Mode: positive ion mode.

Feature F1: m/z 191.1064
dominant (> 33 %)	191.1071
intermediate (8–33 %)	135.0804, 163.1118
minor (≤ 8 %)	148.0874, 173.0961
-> Ion C12H15O2+, likely [M+H]+ of C12H14O2; structure open. Confidence 0.89. RT 548 s.
Possible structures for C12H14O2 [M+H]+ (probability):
6-methoxy-7-methyl-3,4-dihydro-2H-naphthalen-1-one, COc1cc2c(cc1C)C(=O)CCC2: 0.08
5-methoxy-2,6-dimethyl-2,3-dihydroinden-1-one, COc1cc2c(cc1C)C(=O)C(C)C2: 0.05
not listed: 0.87
Annotated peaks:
m/z 135.0804 C9H11O+ (C3H4O lost)
m/z 148.0874 C10H12O+•
m/z 163.1118 C11H15O+ (CO lost)
m/z 173.0961 C12H13O+ (H2O lost)
m/z 191.1071 C12H15O2+ (precursor)

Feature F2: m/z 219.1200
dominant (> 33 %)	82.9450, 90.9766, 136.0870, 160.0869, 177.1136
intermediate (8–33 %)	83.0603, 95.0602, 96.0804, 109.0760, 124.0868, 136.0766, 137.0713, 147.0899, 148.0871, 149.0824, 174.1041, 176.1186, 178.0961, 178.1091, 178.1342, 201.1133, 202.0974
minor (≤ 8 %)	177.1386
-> Low-mass fragments fit 137.0713 C7H9N2O+, 136.0870 C7H10N3+, 124.0868 C6H10N3+, 109.0760 C6H9N2+, 96.0804 C6H10N+, 95.0602 C5H7N2+, 83.0603 C4H7N2+. No formula scored well. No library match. RT 707 s.

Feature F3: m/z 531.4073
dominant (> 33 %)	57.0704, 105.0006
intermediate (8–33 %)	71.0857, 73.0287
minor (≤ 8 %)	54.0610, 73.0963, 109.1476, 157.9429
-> Likely CCCCCCCCCCCCOC(=O)CCSCCC(=O)OCCCCCCC(O)CCCCC or a close isomer (C30H58O5S, [M+H]+). Likely class: Carboxylic acids and derivatives. Confidence 0.83. RT 583 s.
Possible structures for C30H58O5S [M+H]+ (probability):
Didodecyl 3,3'-sulphinylbispropionate, CCCCCCCCCCCCOC(=O)CC[S+]([O-])CCC(=O)OCCCCCCCCCCCC: 0.30
CCCCCCCCCCCCOC(=O)CCSCCC(=O)OCCCCCCC(O)CCCCC: 0.05
CCCCCCCCCCCCOC(=O)CCSCC(O)C(=O)OCCCCCCCCCCCC: 0.04
CC(C)CCCCCCCCCOC(=O)CC[S+]([O-])CCC(=O)OCCCCCCCCCC(C)C (in silico): 0.03
CCCCCCCCCCCCOC(=O)CCSCCC(=O)OCCCCCCCCCCCCO (in silico): 0.03
not listed: 0.55
Annotated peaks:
m/z 57.0704 C4H9+
m/z 71.0857 C5H11+
m/z 73.0287 C3H5O2+
m/z 105.0006 C3H5O2S+

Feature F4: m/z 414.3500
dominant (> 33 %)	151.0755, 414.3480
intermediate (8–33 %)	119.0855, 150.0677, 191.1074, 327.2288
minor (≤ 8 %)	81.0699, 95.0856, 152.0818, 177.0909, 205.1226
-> Low-mass fragments fit 151.0755 C9H11O2+, 119.0855 C9H11+, 95.0856 C7H11+. No formula scored well. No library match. RT 509 s.

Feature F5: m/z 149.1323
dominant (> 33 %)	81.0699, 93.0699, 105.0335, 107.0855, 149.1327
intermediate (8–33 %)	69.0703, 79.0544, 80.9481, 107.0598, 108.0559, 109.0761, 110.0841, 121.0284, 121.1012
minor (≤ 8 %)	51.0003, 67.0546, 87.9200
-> Ion formula C11H17+; adduct and structure open. Confidence 1.00. RT 506 s.
Annotated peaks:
m/z 67.0546 C5H7+ (C6H10 lost)
m/z 69.0703 C5H9+ (C6H8 lost)
m/z 79.0544 C6H7+ (C5H10 lost)
m/z 81.0699 C6H9+ (C5H8 lost)
m/z 93.0699 C7H9+ (C4H8 lost)
m/z 107.0855 C8H11+ (C3H6 lost)
m/z 121.1012 C9H13+ (C2H4 lost)
m/z 149.1327 C11H17+ (precursor)

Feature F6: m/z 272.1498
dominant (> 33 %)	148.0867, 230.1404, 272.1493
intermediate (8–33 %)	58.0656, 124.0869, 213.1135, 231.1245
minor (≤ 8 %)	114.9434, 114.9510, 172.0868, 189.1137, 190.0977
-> Neutral losses: C2H2O to 230.1404. Tentative formulas, best first: C14H18N5O+ (score 0.56, explains 91%). Top candidate: [M+H]+ of C14H17N5O. Assuming C14H18N5O+: main product ions: 231.1245 C12H15N4O+, 230.1404 C12H16N5+, 213.1135 C12H13N4+, 190.0977 C10H12N3O+, 189.1137 C10H13N4+, 172.0868 C10H10N3+, 148.0867 C8H10N3+, 124.0869 C6H10N3+, 58.0656 C3H8N+. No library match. RT 707 s.

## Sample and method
Organism: Homo sapiens
Instrument: Q Exactive
Sample: extract: ethanol-water (9:1); time: visit 1; material: stool; method: C18 reverse phase, positive mode, Q Exactive; treatment: sleep restriction/sleep loss
Project: ONR Primary - Stool
Repository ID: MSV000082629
